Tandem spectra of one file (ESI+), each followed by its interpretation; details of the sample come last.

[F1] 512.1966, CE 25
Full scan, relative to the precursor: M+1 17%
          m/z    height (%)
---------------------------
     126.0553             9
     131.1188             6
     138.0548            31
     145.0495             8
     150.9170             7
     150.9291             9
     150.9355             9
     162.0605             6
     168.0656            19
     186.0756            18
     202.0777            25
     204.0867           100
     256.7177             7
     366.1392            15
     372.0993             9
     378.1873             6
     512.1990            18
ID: Tentatively globo-H, CC(=O)NC1C(O)OC(CO)C(O)C1OC1OC(CO)C(O)C(O)C1OC1OC(C)C(O)C(O)C1O or a related isomer (C20H35NO15, [M+H-H2O]+). Likely class: Organooxygen compounds. Observed at 176 s.
Structure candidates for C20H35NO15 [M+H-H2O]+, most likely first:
  globo-H, CC(=O)NC1C(O)OC(CO)C(O)C1OC1OC(CO)C(O)C(O)C1OC1OC(C)C(O)C(O)C1O: 0.18
  Glycan Le-X Trisaccharide, CC(=O)NC1C(O)OC(CO)C(OC2OC(CO)C(O)C(O)C2O)C1OC1OC(C)C(O)C(O)C1O: 0.08
  Glycan Le-A Trisaccharide, CC(=O)NC1C(O)OC(CO)C(OC2OC(C)C(O)C(O)C2O)C1OC1OC(CO)C(O)C(O)C1O: 0.06
  something else: 0.68
Fragment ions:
  126.0553: C6H8NO2+
  138.0548: C7H8NO2+
  145.0495: C6H9O4+
  168.0656: C8H10NO3+
  186.0756: C8H12NO4+
  204.0867: C8H14NO5+
  366.1392: C14H24NO10+ (loss of C6H10O4)
  512.1990: C20H34NO14+ (precursor)

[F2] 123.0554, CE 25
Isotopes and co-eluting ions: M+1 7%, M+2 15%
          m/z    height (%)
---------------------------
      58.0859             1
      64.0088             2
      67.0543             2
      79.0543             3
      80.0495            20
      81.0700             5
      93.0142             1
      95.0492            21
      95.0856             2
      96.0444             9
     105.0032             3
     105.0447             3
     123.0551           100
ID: Composition C6H7N2O+; not identified further. Likely class: Pyridines and derivatives. Observed at 177 s.
Fragment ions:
  67.0543: C5H7+ (loss of CN2O)
  80.0495: C5H6N+ (loss of HNCO)
  96.0444: C5H6NO+ (loss of HCN)
  105.0447: C6H5N2+ (loss of H2O)
  123.0551: C6H7N2O+ (precursor)

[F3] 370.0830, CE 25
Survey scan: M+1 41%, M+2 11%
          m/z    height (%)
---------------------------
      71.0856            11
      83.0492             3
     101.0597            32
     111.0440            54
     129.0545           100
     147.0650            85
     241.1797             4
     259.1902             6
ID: Likely magnesium adduct ion: MgC10H20NO12+. Observed at 181 s.

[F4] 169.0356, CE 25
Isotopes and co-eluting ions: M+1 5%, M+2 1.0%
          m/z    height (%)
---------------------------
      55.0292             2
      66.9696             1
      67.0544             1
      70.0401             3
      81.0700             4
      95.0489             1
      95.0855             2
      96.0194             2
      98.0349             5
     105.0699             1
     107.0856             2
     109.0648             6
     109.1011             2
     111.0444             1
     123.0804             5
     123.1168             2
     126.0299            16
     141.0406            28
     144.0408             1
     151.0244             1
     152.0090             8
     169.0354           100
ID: [M+H]+ of C5H4N4O3, probably Uric acid, O=c1[nH]c(=O)c2[nH]c(O)nc2[nH]1. Likely class: Imidazopyrimidines. Observed at 181 s.
Structure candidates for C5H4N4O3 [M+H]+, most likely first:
  Uric acid, O=c1[nH]c(=O)c2[nH]c(O)nc2[nH]1: 0.85
  2,4-dihydro-1H-pyrazolo[4,3-d]pyrimidine-3,5,7-trione, O=c1[nH]c(=O)c2[nH][nH]c(=O)c2[nH]1: 0.04
  something else: 0.11
Fragment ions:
  55.0292: C2H3N2+ (loss of C3H2N2O3)
  96.0194: C3H2N3O+ (loss of C2H3NO2)
  98.0349: C3H4N3O+ (loss of C2HNO2)
  126.0299: C4H4N3O2+ (loss of HNCO)
  141.0406: C4H5N4O2+ (loss of CO)
  151.0244: C5H3N4O2+ (loss of H2O)
  169.0354: C5H5N4O3+ (precursor)

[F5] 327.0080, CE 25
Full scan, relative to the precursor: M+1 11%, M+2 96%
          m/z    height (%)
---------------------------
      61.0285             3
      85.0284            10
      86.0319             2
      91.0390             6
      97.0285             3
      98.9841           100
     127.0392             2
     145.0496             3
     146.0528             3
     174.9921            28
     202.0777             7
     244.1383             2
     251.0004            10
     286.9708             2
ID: Ion formula probably C9H19Cl3O4P+. Observed at 183 s.
Structure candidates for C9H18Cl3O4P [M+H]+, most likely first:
  Tris(2-chloropropyl) phosphate, CC(Cl)COP(=O)(OCC(C)Cl)OCC(C)Cl: 0.21
  Tris(1-chloro-2-propyl)phosphate, CC(CCl)OP(=O)(OC(C)CCl)OC(C)CCl: 0.17
  bis(1-chloropropan-2-yl) 2-chloropropyl phosphate, CC(Cl)COP(=O)(OC(C)CCl)OC(C)CCl: 0.06
  1-chloropropan-2-yl bis(2-chloropropyl) phosphate, CC(Cl)COP(=O)(OCC(C)Cl)OC(C)CCl: 0.04
  Tris(3-chloropropyl) phosphate, O=P(OCCCCl)(OCCCCl)OCCCCl: 0.04
  something else: 0.48

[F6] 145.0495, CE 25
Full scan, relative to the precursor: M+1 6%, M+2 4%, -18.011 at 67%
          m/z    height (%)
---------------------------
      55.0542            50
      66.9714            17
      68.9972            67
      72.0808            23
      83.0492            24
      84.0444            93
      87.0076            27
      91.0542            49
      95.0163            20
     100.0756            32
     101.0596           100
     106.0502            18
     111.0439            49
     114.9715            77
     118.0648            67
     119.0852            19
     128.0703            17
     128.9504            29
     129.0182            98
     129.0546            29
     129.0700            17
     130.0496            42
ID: Ion formula probably C6H9O4+. May be an in-source fragment. Much of the strong signal is not assigned to this ion. Observed at 209 s.

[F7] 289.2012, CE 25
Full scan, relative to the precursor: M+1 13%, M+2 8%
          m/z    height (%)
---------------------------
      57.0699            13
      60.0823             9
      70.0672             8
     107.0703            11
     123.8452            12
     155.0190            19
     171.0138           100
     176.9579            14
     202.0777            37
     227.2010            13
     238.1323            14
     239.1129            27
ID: Fragments with one fitting formula: 107.0703 C4H11O3+, 57.0699 C4H9+. Formula: undetermined. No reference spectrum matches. Observed at 212 s.

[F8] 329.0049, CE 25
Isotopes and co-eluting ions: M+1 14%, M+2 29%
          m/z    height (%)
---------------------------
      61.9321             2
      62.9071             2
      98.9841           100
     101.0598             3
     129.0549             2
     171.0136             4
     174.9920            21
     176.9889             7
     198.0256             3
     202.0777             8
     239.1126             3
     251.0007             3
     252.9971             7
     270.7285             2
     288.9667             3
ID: Ion formula probably C9H19Cl3O4P+. What was isolated is the M+2 isotope of that ion. Observed at 212 s.

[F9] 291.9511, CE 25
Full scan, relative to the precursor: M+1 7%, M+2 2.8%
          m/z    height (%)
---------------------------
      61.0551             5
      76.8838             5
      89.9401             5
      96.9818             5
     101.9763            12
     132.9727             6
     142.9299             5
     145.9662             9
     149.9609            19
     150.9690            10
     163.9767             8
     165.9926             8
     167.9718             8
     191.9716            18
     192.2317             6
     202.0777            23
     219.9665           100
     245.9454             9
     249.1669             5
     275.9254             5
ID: Reads as inorganic or metal-containing ion. Observed at 219 s.

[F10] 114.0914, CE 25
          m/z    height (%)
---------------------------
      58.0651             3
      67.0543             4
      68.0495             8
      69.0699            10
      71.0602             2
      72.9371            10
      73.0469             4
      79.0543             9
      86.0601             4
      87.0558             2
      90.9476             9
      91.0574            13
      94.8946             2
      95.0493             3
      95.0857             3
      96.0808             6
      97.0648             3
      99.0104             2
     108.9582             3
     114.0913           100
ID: C6H12NO+; most likely C6H11NO as [M+H]+. No structure assigned. The spectrum may be mixed. Observed at 222 s.

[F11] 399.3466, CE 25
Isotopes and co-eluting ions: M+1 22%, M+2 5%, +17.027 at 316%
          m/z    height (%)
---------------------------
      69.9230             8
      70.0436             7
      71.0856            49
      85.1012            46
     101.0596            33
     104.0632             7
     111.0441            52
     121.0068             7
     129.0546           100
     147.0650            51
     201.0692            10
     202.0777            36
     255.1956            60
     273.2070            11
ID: C24H47O4+; most likely C24H46O4 as [M+H]+. No structure assigned. Likely class: Fatty Acyls. Observed at 229 s.
Structure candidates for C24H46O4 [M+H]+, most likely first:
  bis(7-methyloctyl) hexanedioate, CC(C)CCCCCCOC(=O)CCCCC(=O)OCCCCCCC(C)C: 0.21
  bis(3,5,5-trimethylhexyl) hexanedioate, CC(CCOC(=O)CCCCC(=O)OCCC(C)CC(C)(C)C)CC(C)(C)C: 0.05
  something else: 0.74
Fragment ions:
  71.0856: C5H11+
  85.1012: C6H13+
  101.0596: C5H9O2+
  111.0441: C6H7O2+
  129.0546: C6H9O3+
  147.0650: C6H11O4+
  255.1956: C15H27O3+ (loss of C9H20O)
  273.2070: C15H29O4+ (loss of C9H18)

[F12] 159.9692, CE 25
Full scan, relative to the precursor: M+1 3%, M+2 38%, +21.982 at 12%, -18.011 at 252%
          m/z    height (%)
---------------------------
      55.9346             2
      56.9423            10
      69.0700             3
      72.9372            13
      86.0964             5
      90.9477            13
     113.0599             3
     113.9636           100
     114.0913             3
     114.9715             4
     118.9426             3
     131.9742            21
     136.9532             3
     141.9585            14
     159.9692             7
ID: Reads as inorganic or metal-containing ion. Observed at 229 s.

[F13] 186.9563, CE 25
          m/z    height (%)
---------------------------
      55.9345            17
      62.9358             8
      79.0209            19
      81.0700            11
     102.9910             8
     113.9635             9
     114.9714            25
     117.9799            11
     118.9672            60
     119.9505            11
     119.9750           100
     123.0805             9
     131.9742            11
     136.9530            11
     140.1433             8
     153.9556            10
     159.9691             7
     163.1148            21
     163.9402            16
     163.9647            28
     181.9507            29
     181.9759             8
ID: Reads as inorganic or metal-containing ion. The spectrum may be mixed. Observed at 247 s.

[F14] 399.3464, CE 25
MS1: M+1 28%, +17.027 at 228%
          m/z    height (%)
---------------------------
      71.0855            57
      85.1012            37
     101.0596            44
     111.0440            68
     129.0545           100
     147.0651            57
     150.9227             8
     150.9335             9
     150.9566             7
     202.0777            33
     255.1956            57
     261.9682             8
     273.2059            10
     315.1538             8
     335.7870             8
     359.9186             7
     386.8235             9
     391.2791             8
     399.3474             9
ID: C24H47O4+; most likely C24H46O4 as [M+H]+. No structure assigned. Likely class: Fatty Acyls. Observed at 273 s.
Structure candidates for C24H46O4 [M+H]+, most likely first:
  bis(7-methyloctyl) hexanedioate, CC(C)CCCCCCOC(=O)CCCCC(=O)OCCCCCCC(C)C: 0.21
  bis(3,5,5-trimethylhexyl) hexanedioate, CC(CCOC(=O)CCCCC(=O)OCCC(C)CC(C)(C)C)CC(C)(C)C: 0.05
  something else: 0.74
Fragment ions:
  71.0855: C5H11+
  85.1012: C6H13+
  101.0596: C5H9O2+
  111.0440: C6H7O2+
  129.0545: C6H9O3+
  147.0651: C6H11O4+
  255.1956: C15H27O3+ (loss of C9H20O)
  273.2059: C15H29O4+ (loss of C9H18)
  399.3474: C24H47O4+ (precursor)

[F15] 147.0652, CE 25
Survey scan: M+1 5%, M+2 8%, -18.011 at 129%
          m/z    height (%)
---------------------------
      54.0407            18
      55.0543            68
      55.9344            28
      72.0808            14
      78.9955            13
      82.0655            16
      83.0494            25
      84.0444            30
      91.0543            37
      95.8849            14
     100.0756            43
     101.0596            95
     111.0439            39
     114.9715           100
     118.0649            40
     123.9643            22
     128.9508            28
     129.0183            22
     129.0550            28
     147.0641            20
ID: Composition C6H11O4+; not identified further. Much of the strong signal is not assigned to this ion. Observed at 274 s.

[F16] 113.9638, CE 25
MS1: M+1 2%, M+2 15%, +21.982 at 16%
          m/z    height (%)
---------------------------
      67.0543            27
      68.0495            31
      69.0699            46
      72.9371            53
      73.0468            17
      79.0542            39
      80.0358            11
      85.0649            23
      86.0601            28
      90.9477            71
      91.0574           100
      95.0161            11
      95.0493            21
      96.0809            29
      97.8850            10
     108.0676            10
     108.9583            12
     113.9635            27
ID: Formula: undetermined. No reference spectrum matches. Observed at 274 s.

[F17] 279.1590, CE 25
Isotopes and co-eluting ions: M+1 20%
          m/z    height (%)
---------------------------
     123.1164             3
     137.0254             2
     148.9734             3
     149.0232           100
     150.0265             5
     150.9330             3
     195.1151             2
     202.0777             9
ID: Ranked ion formulas (unconfirmed): C16H23O4+, score 0.67. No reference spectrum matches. Observed at 275 s.

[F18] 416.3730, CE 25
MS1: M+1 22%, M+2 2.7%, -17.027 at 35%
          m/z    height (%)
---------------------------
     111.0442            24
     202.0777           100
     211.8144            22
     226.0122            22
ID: Ion formula probably C24H50NO4+. Observed at 292 s.

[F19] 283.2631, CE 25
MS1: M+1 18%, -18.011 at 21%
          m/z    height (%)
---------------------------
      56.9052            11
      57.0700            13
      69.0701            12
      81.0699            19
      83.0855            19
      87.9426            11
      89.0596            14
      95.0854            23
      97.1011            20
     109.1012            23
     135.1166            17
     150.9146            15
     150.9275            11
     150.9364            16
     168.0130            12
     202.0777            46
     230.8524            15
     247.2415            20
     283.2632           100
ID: Ion formula probably C18H35O2+. Observed at 295 s.
Structure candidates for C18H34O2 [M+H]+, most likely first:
  5-tetradecyloxolan-2-one, CCCCCCCCCCCCCCC1CCC(=O)O1: 0.18
  9E-hexadecenyl acetate, CCCCCCC=CCCCCCCCCOC(C)=O: 0.03
  something else: 0.79
Fragment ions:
  57.0700: C4H9+
  69.0701: C5H9+
  81.0699: C6H9+
  83.0855: C6H11+
  95.0854: C7H11+ (loss of C11H24O2)
  97.1011: C7H13+ (loss of C11H22O2)
  109.1012: C8H13+ (loss of C10H22O2)
  135.1166: C10H15+ (loss of C8H20O2)
  247.2415: C18H31+ (loss of 2 H2O)
  283.2632: C18H35O2+ (precursor)

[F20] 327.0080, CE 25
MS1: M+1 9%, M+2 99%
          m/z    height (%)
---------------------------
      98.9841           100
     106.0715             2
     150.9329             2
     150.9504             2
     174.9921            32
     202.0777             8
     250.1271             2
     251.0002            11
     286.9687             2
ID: Ion formula probably C9H19Cl3O4P+. Observed at 302 s.
Structure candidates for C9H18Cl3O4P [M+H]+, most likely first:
  Tris(2-chloropropyl) phosphate, CC(Cl)COP(=O)(OCC(C)Cl)OCC(C)Cl: 0.22
  Tris(1-chloro-2-propyl)phosphate, CC(CCl)OP(=O)(OC(C)CCl)OC(C)CCl: 0.17
  bis(1-chloropropan-2-yl) 2-chloropropyl phosphate, CC(Cl)COP(=O)(OC(C)CCl)OC(C)CCl: 0.06
  1-chloropropan-2-yl bis(2-chloropropyl) phosphate, CC(Cl)COP(=O)(OCC(C)Cl)OC(C)CCl: 0.04
  Tris(3-chloropropyl) phosphate, O=P(OCCCCl)(OCCCCl)OCCCCl: 0.04
  something else: 0.47

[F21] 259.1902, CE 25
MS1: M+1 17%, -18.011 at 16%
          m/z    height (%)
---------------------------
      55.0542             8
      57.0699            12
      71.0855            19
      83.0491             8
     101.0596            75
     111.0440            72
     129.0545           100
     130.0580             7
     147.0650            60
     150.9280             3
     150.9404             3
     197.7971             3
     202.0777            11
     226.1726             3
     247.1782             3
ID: Likely Mono(2-ethylhexyl) adipate, CCCCC(CC)COC(=O)CCCCC(=O)O or a close isomer (C14H26O4, [M+H]+). Likely class: Fatty Acyls. Observed at 313 s.
Structure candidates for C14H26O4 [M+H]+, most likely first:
  Mono(2-ethylhexyl) adipate, CCCCC(CC)COC(=O)CCCCC(=O)O: 0.20
  Diisobutyl adipate, CC(C)COC(=O)CCCCC(=O)OCC(C)C: 0.04
  something else: 0.76
Fragment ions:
  55.0542: C4H7+
  57.0699: C4H9+
  71.0855: C5H11+ (loss of C9H16O4)
  83.0491: C5H7O+ (loss of C9H20O3)
  101.0596: C5H9O2+ (loss of C9H18O2)
  111.0440: C6H7O2+ (loss of C8H20O2)
  129.0545: C6H9O3+ (loss of C8H18O)
  147.0650: C6H11O4+ (loss of C8H16)

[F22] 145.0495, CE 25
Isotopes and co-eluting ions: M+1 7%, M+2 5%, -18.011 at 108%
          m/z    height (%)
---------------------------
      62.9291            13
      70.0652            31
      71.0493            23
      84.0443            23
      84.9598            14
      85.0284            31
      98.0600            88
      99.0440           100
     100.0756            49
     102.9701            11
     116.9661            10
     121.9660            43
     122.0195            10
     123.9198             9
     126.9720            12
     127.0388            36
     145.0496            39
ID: Neutral losses: H2O to 127.0388, CH2O2 to 99.0440, C2H4O2 to 85.0284, C2H2O3 to 71.0493. Fragments with one fitting formula: 127.0388 C6H7O3+, 99.0440 C5H7O2+, 85.0284 C4H5O2+, 84.0443 C4H6NO+, 71.0493 C4H7O+. Formula: undetermined. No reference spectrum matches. Observed at 321 s.

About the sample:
Source: Homo sapiens
Mass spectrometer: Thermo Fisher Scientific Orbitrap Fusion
Material: breast milk
Clinical group: maternal vitamin D deficient (25-D <20 ng/mL)
Extract: methanol
This injection: sample source: Maternal Breast Milk MS Ionization; vitamin d status: Low; chromatography: Reversed phase; Phenomenex Luna C18 (100 mm x 1 mm, 3-micron, 100 angstrom Pore)
Dataset: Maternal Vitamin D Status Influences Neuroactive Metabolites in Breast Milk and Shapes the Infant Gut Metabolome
